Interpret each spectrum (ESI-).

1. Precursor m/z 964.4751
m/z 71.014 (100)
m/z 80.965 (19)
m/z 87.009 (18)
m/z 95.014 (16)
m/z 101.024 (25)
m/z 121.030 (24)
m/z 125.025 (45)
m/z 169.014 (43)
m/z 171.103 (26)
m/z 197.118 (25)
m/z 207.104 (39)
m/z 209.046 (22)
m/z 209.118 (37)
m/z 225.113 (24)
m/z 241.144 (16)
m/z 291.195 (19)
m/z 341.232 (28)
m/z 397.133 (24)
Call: Low-mass fragments fit 171.103 C9H15O3-, 125.025 C6H5O3-, 95.014 C5H3O2-, 87.009 C3H3O3-, 71.014 C3H3O2-. Energy setting: 27.5.

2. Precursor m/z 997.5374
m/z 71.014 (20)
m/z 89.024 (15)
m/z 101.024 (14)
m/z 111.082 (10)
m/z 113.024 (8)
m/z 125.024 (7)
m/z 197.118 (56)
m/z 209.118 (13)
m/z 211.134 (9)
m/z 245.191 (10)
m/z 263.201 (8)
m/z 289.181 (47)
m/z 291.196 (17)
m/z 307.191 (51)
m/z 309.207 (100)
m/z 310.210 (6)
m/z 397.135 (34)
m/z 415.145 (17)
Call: Low-mass fragments fit 125.024 C6H5O3-, 113.024 C5H5O3-, 111.082 C7H11O-, 101.024 C4H5O3-, 89.024 C3H5O3-, 71.014 C3H3O2-. Energy setting: 27.5.

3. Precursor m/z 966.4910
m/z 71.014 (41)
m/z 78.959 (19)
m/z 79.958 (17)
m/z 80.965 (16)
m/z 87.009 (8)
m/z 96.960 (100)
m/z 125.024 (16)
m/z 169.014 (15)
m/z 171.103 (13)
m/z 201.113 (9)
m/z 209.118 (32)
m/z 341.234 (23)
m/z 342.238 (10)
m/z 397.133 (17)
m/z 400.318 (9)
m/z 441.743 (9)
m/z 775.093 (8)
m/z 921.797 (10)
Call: Low-mass fragments fit 171.103 C9H15O3-, 125.024 C6H5O3-, 87.009 C3H3O3-, 71.014 C3H3O2-. Energy setting: 27.5.

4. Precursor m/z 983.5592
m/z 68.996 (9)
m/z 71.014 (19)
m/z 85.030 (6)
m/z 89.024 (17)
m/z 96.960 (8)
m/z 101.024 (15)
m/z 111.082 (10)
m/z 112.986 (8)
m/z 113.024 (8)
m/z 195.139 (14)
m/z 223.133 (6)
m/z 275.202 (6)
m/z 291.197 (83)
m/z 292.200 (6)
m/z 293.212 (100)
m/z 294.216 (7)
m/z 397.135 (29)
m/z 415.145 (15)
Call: Low-mass fragments fit 113.024 C5H5O3-, 111.082 C7H11O-, 101.024 C4H5O3-, 89.024 C3H5O3-, 85.030 C4H5O2-, 71.014 C3H3O2-. Often a marker: 89.024 (lactate); isomers are possible. Energy setting: 27.5.

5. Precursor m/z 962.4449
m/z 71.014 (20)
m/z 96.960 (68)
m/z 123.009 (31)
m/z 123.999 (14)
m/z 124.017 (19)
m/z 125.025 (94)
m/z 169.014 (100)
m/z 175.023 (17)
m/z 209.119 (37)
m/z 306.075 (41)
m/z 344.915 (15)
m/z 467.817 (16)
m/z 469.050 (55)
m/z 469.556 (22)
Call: Low-mass fragments fit 125.025 C6H5O3-, 71.014 C3H3O2-. Energy setting: 27.5.

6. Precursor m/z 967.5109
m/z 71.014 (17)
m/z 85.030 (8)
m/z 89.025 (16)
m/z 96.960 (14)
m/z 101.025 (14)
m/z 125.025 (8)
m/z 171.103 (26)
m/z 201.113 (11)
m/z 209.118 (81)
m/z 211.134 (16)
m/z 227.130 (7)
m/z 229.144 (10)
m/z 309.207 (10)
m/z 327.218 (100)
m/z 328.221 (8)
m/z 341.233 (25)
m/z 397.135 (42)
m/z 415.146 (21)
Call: Low-mass fragments fit 171.103 C9H15O3-, 125.025 C6H5O3-, 101.025 C4H5O3-, 89.025 C3H5O3-, 85.030 C4H5O2-, 71.014 C3H3O2-. Often a marker: 89.025 (lactate); isomers are possible. Energy setting: 27.5.

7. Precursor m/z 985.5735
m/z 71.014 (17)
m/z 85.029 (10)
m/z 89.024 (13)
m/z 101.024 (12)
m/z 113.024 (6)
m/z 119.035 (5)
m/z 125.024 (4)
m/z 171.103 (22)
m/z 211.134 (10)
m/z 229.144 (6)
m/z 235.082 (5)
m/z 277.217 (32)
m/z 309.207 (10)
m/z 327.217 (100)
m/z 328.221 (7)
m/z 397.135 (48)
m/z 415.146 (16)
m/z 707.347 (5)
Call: Low-mass fragments fit 171.103 C9H15O3-, 113.024 C5H5O3-, 101.024 C4H5O3-, 89.024 C3H5O3-, 85.029 C4H5O2-, 71.014 C3H3O2-. Energy setting: 27.5.

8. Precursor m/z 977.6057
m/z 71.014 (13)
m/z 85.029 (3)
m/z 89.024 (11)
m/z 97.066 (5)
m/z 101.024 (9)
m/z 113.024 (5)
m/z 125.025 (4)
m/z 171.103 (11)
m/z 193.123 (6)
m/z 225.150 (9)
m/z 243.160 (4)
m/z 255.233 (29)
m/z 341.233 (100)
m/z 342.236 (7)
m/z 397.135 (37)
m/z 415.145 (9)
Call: Low-mass fragments fit 171.103 C9H15O3-, 101.024 C4H5O3-, 97.066 C6H9O-, 89.024 C3H5O3-, 71.014 C3H3O2-. Energy setting: 27.5.

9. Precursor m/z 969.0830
m/z 125.025 (6) [C6H5O3-]
m/z 147.045 (7) [C9H7O2-]
m/z 169.014 (6) [C7H5O5-]
m/z 175.040 (23) [C10H7O3-]
m/z 177.055 (7) [C10H9O3-]
m/z 191.035 (10) [C10H7O4-]
m/z 203.035 (27) [C11H7O4-]
m/z 221.046 (5) [C11H9O5-]
m/z 229.014 (7)
m/z 245.009 (5)
m/z 247.025 (43) [C12H7O6-]
m/z 265.035 (6) [C12H9O7-]
m/z 273.004 (5)
m/z 275.020 (13) [C13H7O7-]
m/z 291.015 (6) [C13H7O8-]
m/z 300.999 (100)
m/z 302.002 (6)
m/z 633.074 (5) [C27H21O18-]
Call: Likely formula C41H30O28 ([M-H]-, ion C41H29O28-). Class: Tannins. Estimated probability 0.94. Energy setting: 27.5.
Structure candidates for C41H30O28 [M-H]-, most likely first: 0.08 O=C(O)C=C(C(=O)OC1C2COC(=O)c3cc(O)c(O)c(O)c3-c3c(cc(O)c(O)c3O)C(=O)OC1C(O)C(OC(=O)c1cc(O)c(O)c(O)c1)O2)C1c2c(cc(O)c(O)c2O)C(=O)OC1C(=O)O | 0.04 O=C1CC2(O)OC(=O)C(OC1=O)C2c1c(C(=O)OC2C(OC(=O)c3cc(O)c(O)c(O)c3)OC3COC(=O)c4cc(O)c(O)c(O)c4-c4c(cc(O)c(O)c4O)C(=O)OC2C3O)cc(O)c(O)c1O | 0.88 other

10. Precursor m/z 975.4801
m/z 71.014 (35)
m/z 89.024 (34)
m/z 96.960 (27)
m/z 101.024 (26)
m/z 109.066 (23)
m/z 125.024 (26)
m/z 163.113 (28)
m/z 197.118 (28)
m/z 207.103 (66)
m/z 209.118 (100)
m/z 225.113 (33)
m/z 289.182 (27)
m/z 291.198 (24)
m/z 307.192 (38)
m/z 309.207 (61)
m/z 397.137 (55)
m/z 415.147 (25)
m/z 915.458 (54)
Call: Mass differences fit C2H4O2 to 915.458. Low-mass fragments fit 163.113 C11H15O-, 125.024 C6H5O3-, 109.066 C7H9O-, 101.024 C4H5O3-, 89.024 C3H5O3-, 71.014 C3H3O2-. Often a marker: 89.024 (lactate); isomers are possible. Energy setting: 27.5.

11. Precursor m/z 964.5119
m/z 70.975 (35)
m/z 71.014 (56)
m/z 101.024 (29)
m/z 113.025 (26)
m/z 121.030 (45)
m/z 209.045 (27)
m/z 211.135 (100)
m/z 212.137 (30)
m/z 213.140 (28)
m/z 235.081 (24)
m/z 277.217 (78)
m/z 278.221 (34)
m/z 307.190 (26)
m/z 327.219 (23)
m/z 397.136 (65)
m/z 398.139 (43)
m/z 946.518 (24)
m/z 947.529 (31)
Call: Low-mass fragments fit 113.025 C5H5O3-, 101.024 C4H5O3-, 71.014 C3H3O2-. Often a marker: 113.025 (hexuronic acid or hexose fragment); isomers are possible. Energy setting: 27.5.

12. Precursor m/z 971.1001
m/z 125.024 (5) [C6H5O3-]
m/z 169.014 (5) [C7H5O5-]
m/z 175.040 (6) [C10H7O3-]
m/z 203.035 (9) [C11H7O4-]
m/z 205.051 (5) [C11H9O4-]
m/z 229.014 (7)
m/z 231.029 (7) [C12H7O5-]
m/z 245.009 (5)
m/z 247.025 (8) [C12H7O6-]
m/z 249.040 (5) [C12H9O6-]
m/z 257.009 (8)
m/z 275.020 (24) [C13H7O7-]
m/z 299.991 (6)
m/z 300.999 (100)
m/z 302.002 (7)
m/z 633.072 (5)
m/z 935.079 (9) [C41H27O26- (loss of 2 H2O)]
m/z 953.089 (8) [C41H29O27- (loss of H2O)]
Call: Tentatively O=C(O)CC1C(=O)OC2C3COC(=O)c4cc(O)c(O)c(O)c4-c4c(cc(O)c(O)c4O)C(=O)OC2C(OC(=O)c2cc(O)c(O)c(O)c2C1C(O)C(=O)O)C(OC(=O)c1cc(O)c(O)c(O)c1)O3 or a related isomer (C41H32O28, [M-H]-). Class: Tannins. Estimated probability 0.51. Energy setting: 27.5.

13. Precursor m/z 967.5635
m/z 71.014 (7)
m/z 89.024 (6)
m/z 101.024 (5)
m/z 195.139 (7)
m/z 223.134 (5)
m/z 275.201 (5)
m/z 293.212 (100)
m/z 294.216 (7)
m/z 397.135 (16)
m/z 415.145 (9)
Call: Low-mass fragments fit 89.024 C3H5O3-, 71.014 C3H3O2-. Energy setting: 27.5.

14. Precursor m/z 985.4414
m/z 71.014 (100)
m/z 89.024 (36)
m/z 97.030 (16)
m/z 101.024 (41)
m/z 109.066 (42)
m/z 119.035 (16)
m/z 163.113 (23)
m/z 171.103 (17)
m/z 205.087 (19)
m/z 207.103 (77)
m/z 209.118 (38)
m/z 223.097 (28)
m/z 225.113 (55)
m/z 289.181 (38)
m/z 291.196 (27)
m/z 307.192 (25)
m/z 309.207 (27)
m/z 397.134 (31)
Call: Low-mass fragments fit 171.103 C9H15O3-, 163.113 C11H15O-, 119.035 C4H7O4-, 109.066 C7H9O-, 101.024 C4H5O3-, 97.030 C5H5O2-, 89.024 C3H5O3-, 71.014 C3H3O2-. Often a marker: 89.024 (lactate); isomers are possible. Energy setting: 27.5.

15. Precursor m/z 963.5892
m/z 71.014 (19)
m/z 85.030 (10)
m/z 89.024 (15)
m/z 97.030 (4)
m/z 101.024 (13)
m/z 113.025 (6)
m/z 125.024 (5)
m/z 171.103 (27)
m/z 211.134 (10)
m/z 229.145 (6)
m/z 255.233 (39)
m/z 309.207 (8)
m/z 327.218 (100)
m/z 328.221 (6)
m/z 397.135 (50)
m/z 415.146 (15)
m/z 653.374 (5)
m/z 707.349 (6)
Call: Low-mass fragments fit 171.103 C9H15O3-, 113.025 C5H5O3-, 101.024 C4H5O3-, 89.024 C3H5O3-, 85.030 C4H5O2-, 71.014 C3H3O2-. Often a marker: 89.024 (lactate); isomers are possible. Energy setting: 27.5.

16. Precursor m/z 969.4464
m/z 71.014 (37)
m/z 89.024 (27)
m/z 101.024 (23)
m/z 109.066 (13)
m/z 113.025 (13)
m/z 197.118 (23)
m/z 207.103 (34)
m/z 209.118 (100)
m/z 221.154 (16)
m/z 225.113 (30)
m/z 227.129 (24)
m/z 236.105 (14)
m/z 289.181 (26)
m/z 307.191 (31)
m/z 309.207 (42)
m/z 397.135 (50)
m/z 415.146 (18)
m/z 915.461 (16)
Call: Low-mass fragments fit 113.025 C5H5O3-, 109.066 C7H9O-, 101.024 C4H5O3-, 89.024 C3H5O3-, 71.014 C3H3O2-. Often a marker: 89.024 (lactate); isomers are possible. Energy setting: 27.5.

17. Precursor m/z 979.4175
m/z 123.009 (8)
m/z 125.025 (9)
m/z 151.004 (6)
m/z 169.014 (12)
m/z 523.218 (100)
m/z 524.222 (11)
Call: Best ion formula, uncertain: C48H67O21-. Some main peaks are unassigned, so the spectrum may be mixed. Energy setting: 27.5.

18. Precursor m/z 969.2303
m/z 109.030 (4)
m/z 135.009 (7)
m/z 153.019 (4) [C7H5O4-]
m/z 165.019 (7) [C8H5O4-]
m/z 271.025 (27)
m/z 299.020 (47)
m/z 300.026 (7)
m/z 314.043 (56) [C16H10O7-•]
m/z 315.051 (32) [C16H11O7-]
m/z 339.072 (8) [C15H15O9-]
m/z 477.104 (100)
m/z 478.107 (11)
Call: Best ion formula, uncertain: C39H50ClO26-. Estimated probability 0.51. Energy setting: 27.5.

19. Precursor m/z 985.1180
m/z 125.024 (3)
m/z 169.014 (3)
m/z 173.024 (3)
m/z 185.024 (3)
m/z 201.019 (4)
m/z 203.035 (5) [C11H7O4-]
m/z 229.014 (7)
m/z 231.030 (7) [C12H7O5-]
m/z 245.009 (7)
m/z 247.025 (8) [C12H7O6-]
m/z 257.009 (7)
m/z 273.004 (7)
m/z 275.020 (19) [C13H7O7-]
m/z 299.991 (6)
m/z 300.999 (100)
m/z 302.002 (5)
m/z 463.052 (5) [C20H15O13-]
m/z 935.080 (17) [C41H27O26- (loss of CH6O2)]
Call: Tentatively methyl neochebulagate, COC(=O)C1OC(=O)c2cc(O)c(O)c(O)c2C1C(CC(=O)O)C(=O)OC1C2COC(=O)c3cc(O)c(O)c(O)c3-c3c(cc(O)c(O)c3O)C(=O)OC1C(O)C(OC(=O)c1cc(O)c(O)c(O)c1)O2 or a related isomer (C42H34O28, [M-H]-). Class: Tannins. Estimated probability 0.50. Energy setting: 27.5.

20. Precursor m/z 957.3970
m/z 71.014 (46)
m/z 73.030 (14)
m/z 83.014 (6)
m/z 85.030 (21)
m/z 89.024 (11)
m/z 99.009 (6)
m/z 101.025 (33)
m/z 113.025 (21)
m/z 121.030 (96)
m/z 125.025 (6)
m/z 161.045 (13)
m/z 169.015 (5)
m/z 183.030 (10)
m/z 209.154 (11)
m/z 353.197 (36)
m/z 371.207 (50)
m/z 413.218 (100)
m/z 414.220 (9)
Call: Low-mass fragments fit 125.025 C6H5O3-, 113.025 C5H5O3-, 101.025 C4H5O3-, 99.009 C4H3O3-, 89.024 C3H5O3-, 85.030 C4H5O2-, 83.014 C4H3O2-, 73.030 C3H5O2-, 71.014 C3H3O2-. Often a marker: 113.025 (hexuronic acid or hexose fragment); isomers are possible. Energy setting: 27.5.

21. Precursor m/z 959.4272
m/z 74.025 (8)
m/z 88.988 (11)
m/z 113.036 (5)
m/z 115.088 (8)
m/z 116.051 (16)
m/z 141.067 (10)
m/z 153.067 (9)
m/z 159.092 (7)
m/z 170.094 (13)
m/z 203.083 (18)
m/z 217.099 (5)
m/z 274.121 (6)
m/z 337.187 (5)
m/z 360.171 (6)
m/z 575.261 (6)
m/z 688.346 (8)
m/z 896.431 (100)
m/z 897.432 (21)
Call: Low-mass fragments fit 170.094 C7H12N3O2-, 153.067 C7H9N2O2-, 141.067 C6H9N2O2-, 116.051 C8H6N-, 115.088 C5H11N2O-, 74.025 C2H4NO2-. Energy setting: 27.5.

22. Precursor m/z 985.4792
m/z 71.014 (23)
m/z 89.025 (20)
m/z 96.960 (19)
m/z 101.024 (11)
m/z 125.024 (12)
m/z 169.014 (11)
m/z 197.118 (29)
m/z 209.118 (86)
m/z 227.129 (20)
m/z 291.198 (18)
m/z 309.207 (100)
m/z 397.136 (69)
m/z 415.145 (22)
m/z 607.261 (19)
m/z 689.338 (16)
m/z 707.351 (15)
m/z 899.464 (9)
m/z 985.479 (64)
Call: Low-mass fragments fit 125.024 C6H5O3-, 101.024 C4H5O3-, 89.025 C3H5O3-, 71.014 C3H3O2-. Often a marker: 89.025 (lactate); isomers are possible. Energy setting: 27.5.

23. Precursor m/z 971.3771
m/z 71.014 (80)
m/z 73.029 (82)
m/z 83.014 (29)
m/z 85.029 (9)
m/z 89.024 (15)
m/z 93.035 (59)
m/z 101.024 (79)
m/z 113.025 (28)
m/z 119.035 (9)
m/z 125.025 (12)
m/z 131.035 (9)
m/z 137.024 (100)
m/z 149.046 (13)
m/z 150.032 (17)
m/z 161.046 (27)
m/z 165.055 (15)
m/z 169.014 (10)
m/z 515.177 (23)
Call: Low-mass fragments fit 149.046 C5H9O5-, 131.035 C5H7O4-, 125.025 C6H5O3-, 119.035 C4H7O4-, 113.025 C5H5O3-, 101.024 C4H5O3-, 93.035 C6H5O-, 89.024 C3H5O3-, 85.029 C4H5O2-, 83.014 C4H3O2-, 73.029 C3H5O2-, 71.014 C3H3O2-. Often a marker: 113.025 (hexuronic acid or hexose fragment), 93.035 (phenolate), 89.024 (lactate); isomers are possible. Energy setting: 27.5.

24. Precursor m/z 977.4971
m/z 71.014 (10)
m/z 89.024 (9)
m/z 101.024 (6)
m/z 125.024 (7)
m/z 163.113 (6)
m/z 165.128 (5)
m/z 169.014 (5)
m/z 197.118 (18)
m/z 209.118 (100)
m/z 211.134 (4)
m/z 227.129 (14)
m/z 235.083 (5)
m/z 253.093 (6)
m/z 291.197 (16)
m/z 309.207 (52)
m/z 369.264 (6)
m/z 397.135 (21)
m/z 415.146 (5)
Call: Low-mass fragments fit 163.113 C11H15O-, 125.024 C6H5O3-, 101.024 C4H5O3-, 89.024 C3H5O3-, 71.014 C3H3O2-. Energy setting: 27.5.

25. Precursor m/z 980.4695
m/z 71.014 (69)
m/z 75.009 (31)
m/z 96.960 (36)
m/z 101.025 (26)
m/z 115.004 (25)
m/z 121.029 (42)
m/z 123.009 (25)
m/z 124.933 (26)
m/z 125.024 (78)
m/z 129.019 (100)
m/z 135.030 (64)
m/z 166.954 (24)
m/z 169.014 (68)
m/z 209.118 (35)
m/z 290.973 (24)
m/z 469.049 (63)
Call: Low-mass fragments fit 129.019 C5H5O4-, 125.024 C6H5O3-, 115.004 C4H3O4-, 101.025 C4H5O3-, 75.009 C2H3O3-, 71.014 C3H3O2-. Energy setting: 27.5.

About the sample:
Organism listed for the study: Toxicodendron succedaneum
MS platform: Q Exactive
Project: Reference metabolome of Toxicodendron succedaneum, several tissues, redundant spectra removed
